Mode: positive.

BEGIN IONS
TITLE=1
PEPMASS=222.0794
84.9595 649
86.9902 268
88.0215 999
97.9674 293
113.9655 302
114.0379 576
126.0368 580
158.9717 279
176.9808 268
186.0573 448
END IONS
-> No confident formula. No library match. RT = 318 s

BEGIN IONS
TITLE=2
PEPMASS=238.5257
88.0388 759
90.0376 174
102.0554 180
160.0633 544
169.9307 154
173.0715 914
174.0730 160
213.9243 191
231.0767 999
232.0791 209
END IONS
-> No confident formula. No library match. RT = 321 s

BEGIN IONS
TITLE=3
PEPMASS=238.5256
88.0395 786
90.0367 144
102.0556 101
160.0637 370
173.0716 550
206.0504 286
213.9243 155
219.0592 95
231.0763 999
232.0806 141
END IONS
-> No confident formula. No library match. RT = 324 s

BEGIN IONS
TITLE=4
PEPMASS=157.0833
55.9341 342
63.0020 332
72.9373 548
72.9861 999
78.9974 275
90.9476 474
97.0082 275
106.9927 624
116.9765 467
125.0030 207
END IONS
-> Composition C6H14NaO3+; not identified further. Another ion of the same compound would help confirm this. Much of the strong signal is not assigned to this ion. RT = 325 s

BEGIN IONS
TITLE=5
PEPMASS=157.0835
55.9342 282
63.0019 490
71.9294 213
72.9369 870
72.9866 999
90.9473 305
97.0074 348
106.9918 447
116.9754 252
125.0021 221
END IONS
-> No confident formula. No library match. RT = 327 s

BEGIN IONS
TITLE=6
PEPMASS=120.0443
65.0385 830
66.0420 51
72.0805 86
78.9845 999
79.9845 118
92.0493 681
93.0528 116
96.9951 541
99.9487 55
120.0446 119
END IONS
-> Composition C7H6NO+; not identified further. Much of the strong signal is not assigned to this ion. RT = 327 s

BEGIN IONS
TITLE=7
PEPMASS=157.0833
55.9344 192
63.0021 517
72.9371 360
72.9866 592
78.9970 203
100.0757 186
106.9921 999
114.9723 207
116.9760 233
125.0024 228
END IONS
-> Tentative composition C6H14NaO3+. Another ion of the same compound would help confirm this. Much of the strong signal is not assigned to this ion. RT = 328 s

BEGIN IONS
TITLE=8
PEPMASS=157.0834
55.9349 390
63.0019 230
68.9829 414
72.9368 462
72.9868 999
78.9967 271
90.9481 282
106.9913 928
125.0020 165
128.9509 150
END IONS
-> Tentative composition C6H14NaO3+. Another ion of the same compound would help confirm this. Much of the strong signal is not assigned to this ion. RT = 330 s

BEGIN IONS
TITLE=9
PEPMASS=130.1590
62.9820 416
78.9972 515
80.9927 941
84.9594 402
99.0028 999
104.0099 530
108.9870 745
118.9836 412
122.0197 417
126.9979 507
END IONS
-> Tentative composition C8H20N+. This scan alone may not settle the call. Much of the strong signal is not assigned to this ion. RT = 332 s

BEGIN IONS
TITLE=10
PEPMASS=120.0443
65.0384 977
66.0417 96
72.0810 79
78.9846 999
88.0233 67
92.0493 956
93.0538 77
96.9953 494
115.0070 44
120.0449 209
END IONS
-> Composition C7H6NO+; not identified further. (p = 1.00). RT = 333 s.
Assigned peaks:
  65.0384 C5H5+ (loss of C2HNO)
  92.0493 C6H6N+ (loss of CO)
  120.0449 C7H6NO+ (precursor)

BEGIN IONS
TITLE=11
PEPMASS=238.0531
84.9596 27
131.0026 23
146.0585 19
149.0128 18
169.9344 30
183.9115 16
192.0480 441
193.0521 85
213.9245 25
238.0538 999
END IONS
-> C11H12NO3S+; most likely C11H11NO3S as [M+H]+. No structure assigned. (p = 0.85). RT = 335 s.
Assigned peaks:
  192.0480 C10H10NOS+ (loss of CH2O2)
  238.0538 C11H12NO3S+ (precursor)

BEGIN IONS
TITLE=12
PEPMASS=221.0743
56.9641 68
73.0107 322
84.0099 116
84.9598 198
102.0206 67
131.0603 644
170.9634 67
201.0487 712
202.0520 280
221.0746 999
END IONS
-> Tentative formulas, best first: C11H13N2OS+ 0.67. If right, neutral C11H12N2OS, [M+H]+. If C11H13N2OS+: fragment formulas: 131.0603 C8H7N2+, 73.0107 C3H5S+. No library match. RT = 335 s

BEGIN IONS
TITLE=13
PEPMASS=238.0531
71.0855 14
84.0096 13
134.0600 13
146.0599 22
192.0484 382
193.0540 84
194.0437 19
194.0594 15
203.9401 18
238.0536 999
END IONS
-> C11H12NO3S+; most likely C11H11NO3S as [M+H]+. No structure assigned. (p = 0.88). RT = 336 s.
Assigned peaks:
  146.0599 C9H8NO+ (loss of C2H4O2S)
  192.0484 C10H10NOS+ (loss of CH2O2)
  238.0536 C11H12NO3S+ (precursor)

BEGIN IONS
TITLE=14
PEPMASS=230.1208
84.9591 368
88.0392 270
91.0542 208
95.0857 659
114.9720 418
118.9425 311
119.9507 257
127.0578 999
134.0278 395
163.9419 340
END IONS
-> Tentative composition C11H20NO2S+. RT = 347 s

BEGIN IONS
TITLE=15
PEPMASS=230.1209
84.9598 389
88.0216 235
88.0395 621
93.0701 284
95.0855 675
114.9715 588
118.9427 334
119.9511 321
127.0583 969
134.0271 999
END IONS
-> Tentative composition C11H20NO2S+. RT = 348 s

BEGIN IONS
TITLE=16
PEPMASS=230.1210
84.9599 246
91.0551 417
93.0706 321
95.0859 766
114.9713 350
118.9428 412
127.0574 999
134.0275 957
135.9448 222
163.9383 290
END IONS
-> Tentative composition C11H20NO2S+. (p = 0.64). RT = 350 s.
Assigned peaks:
  91.0551 C7H7+
  93.0706 C7H9+
  95.0859 C7H11+
  127.0574 C7H11S+
  134.0275 C4H8NO2S+ (loss of C7H12)

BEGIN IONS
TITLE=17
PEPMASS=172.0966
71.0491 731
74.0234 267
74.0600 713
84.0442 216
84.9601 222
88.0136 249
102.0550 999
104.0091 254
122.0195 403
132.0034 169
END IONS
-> Tentatively C4-homoserine lactone, CCCC(=O)NC1CCOC1=O (C8H13NO3, [M+H]+). Class: Carboxylic acids and derivatives. (p = 0.50). RT = 355 s.
Structure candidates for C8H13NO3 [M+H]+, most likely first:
  0.50 C4-homoserine lactone, CCCC(=O)NC1CCOC1=O
  0.50 something else
Assigned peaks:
  71.0491 C4H7O+
  74.0234 C2H4NO2+ (loss of C6H10O)
  74.0600 C3H8NO+ (loss of C5H6O2)
  84.0442 C4H6NO+ (loss of C4H8O2)
  102.0550 C4H8NO2+ (loss of C4H6O)

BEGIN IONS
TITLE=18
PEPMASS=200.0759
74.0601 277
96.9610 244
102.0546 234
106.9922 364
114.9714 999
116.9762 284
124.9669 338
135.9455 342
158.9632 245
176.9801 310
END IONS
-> Small ions: 74.0601 C3H8NO+. No confident formula. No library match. RT = 364 s

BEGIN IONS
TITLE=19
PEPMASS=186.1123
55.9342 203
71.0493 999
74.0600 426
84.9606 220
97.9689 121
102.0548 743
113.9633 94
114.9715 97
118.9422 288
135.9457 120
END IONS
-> C9H16NO3+; most likely C9H15NO3 as [M+H]+. No structure assigned. (p = 0.82). RT = 365 s.
Assigned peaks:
  71.0493 C4H7O+
  74.0600 C3H8NO+
  102.0548 C4H8NO2+ (loss of C5H8O)

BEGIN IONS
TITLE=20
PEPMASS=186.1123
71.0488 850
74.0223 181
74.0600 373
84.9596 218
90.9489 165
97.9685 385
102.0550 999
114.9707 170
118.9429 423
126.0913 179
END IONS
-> C9H16NO3+; most likely C9H15NO3 as [M+H]+. No structure assigned. (p = 0.82). RT = 367 s.
Assigned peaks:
  71.0488 C4H7O+
  74.0600 C3H8NO+
  102.0550 C4H8NO2+ (loss of C5H8O)
  126.0913 C7H12NO+ (loss of C2H4O2)

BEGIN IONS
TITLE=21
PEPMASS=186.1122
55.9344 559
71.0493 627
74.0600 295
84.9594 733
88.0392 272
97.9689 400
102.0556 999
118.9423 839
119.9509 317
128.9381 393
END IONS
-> C9H16NO3+; most likely C9H15NO3 as [M+H]+. No structure assigned. Much of the strong signal is not assigned to this ion. RT = 370 s

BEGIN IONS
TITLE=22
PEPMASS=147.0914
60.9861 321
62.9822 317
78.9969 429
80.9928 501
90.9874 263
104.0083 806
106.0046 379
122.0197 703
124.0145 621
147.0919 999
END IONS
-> Composition C9H11N2+; not identified further. This scan alone may not settle the call. Much of the strong signal is not assigned to this ion. RT = 372 s

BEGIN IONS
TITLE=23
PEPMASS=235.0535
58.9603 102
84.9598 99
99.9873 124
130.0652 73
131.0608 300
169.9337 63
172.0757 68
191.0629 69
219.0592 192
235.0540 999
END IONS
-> Small ions: 131.0608 C8H7N2+, 130.0652 C9H8N+. Commonly read as 130.0652 (indole methylene), though other structures fit. No confident formula. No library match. RT = 379 s

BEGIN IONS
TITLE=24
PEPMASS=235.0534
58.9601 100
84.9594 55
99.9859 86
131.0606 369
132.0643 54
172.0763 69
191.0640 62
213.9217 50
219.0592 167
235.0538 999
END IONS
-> Mass differences fit CO2 to 191.0640. Tentative formulas, best first: C11H11N2O2S+ 0.87. If C11H11N2O2S+: main product ions: 191.0640 C10H11N2S+, 172.0763 C11H10NO+, 131.0606 C8H7N2+, 99.9859 C3H2NOS+. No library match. RT = 381 s

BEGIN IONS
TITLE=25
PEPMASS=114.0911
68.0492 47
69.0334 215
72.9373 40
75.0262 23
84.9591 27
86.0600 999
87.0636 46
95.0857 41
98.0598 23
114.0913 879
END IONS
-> Likely Caprolactam, OC1=NCCCCC1 (C6H11NO, [M+H]+). (p = 0.76). RT = 381 s.
Structure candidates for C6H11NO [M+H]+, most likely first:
  0.76 Caprolactam, OC1=NCCCCC1
  0.24 something else
Assigned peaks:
  68.0492 C4H6N+ (loss of C2H6O)
  69.0334 C4H5O+ (loss of C2H7N)
  86.0600 C4H8NO+ (loss of C2H4)
  114.0913 C6H12NO+ (precursor)

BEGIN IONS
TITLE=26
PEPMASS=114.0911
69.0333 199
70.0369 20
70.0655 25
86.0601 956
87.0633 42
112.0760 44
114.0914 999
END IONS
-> Likely 1-Ethyl-2-pyrrolidinone, CCN1CCCC1=O (C6H11NO, [M+H]+). Class: Pyrrolidines. (p = 0.84). RT = 382 s.
Structure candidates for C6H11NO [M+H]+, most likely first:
  0.84 1-Ethyl-2-pyrrolidinone, CCN1CCCC1=O
  0.16 something else
Assigned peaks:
  69.0333 C4H5O+ (loss of C2H7N)
  86.0601 C4H8NO+ (loss of C2H4)
  114.0914 C6H12NO+ (precursor)

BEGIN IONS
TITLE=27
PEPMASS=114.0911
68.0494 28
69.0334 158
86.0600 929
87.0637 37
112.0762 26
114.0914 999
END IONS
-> Tentatively 1-Ethyl-2-pyrrolidinone, CCN1CCCC1=O (C6H11NO, [M+H]+). (p = 0.64). RT = 384 s.
Structure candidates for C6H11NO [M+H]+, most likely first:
  0.64 1-Ethyl-2-pyrrolidinone, CCN1CCCC1=O
  0.36 something else
Assigned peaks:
  69.0334 C4H5O+ (loss of C2H7N)
  86.0600 C4H8NO+ (loss of C2H4)
  114.0914 C6H12NO+ (precursor)

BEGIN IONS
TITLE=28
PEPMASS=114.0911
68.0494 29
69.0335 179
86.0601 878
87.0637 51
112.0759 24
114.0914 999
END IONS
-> Tentatively 1-Ethyl-2-pyrrolidinone, CCN1CCCC1=O (C6H11NO, [M+H]+). (p = 0.64). RT = 385 s.
Structure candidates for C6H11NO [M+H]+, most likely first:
  0.64 1-Ethyl-2-pyrrolidinone, CCN1CCCC1=O
  0.36 something else
Assigned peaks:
  69.0335 C4H5O+ (loss of C2H7N)
  86.0601 C4H8NO+ (loss of C2H4)
  114.0914 C6H12NO+ (precursor)

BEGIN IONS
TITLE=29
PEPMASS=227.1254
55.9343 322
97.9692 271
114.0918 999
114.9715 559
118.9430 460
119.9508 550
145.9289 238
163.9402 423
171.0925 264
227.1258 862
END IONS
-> No confident formula. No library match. RT = 386 s

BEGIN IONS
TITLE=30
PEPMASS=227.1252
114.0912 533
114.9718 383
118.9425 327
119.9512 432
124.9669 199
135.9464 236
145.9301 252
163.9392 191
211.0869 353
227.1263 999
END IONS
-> No confident formula. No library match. RT = 387 s

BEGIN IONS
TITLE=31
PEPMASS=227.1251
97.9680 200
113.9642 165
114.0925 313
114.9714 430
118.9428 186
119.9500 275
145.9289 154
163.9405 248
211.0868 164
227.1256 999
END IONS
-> Tentative composition C10H20NaO4+. The call may need more than this one scan. Much of the strong signal is not assigned to this ion. RT = 388 s

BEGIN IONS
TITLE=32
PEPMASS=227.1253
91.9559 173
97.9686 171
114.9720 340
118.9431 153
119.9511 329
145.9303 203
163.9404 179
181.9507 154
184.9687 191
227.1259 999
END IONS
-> Tentative composition C10H20NaO4+. The call may need more than this one scan. Much of the strong signal is not assigned to this ion. RT = 390 s

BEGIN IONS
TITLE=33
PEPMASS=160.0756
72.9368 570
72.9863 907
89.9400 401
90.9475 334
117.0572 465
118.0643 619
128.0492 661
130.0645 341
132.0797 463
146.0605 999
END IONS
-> Composition C10H10NO+; not identified further. Much of the strong signal is not assigned to this ion. RT = 395 s

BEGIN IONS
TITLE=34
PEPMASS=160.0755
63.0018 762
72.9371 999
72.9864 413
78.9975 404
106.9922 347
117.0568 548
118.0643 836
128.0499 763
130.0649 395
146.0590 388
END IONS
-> C10H10NO+; most likely C10H9NO as [M+H]+. No structure assigned. Much of the strong signal is not assigned to this ion. RT = 396 s

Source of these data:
Sample origin: Pseudomonas aeruginosa
Mass spectrometer: maXis
Preparation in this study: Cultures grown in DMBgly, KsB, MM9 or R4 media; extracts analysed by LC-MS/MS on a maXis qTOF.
Sample: strain: TUEPA; medium: DMBgly
Dataset: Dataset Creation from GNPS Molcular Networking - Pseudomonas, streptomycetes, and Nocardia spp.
